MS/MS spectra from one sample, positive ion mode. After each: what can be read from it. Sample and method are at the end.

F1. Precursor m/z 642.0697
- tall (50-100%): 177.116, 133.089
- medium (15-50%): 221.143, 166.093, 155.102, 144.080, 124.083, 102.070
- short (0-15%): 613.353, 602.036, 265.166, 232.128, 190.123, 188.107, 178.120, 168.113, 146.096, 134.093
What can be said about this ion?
By mass alone: 146.096 C10H12N+, 144.080 C10H10N+. Formula: undetermined. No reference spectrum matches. It comes off at 338 s.

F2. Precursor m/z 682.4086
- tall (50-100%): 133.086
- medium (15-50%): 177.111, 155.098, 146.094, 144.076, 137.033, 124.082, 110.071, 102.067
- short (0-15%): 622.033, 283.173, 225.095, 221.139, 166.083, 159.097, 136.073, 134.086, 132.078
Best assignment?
Formula: undetermined. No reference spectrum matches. It comes off at 344 s.

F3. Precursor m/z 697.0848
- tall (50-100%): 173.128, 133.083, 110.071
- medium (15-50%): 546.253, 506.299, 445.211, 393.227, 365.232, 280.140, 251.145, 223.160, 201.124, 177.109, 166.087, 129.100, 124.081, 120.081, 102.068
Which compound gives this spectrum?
By mass alone: 120.081 C8H10N+. Often a marker: 120.081 (phenylalanine immonium); isomers are possible. Formula: undetermined. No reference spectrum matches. It comes off at 346 s.

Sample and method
Species: Homo sapiens
Mass spectrometer: maXis
Material: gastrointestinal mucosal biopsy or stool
Method: aqueous extract, maXis
Data set: Human dataset
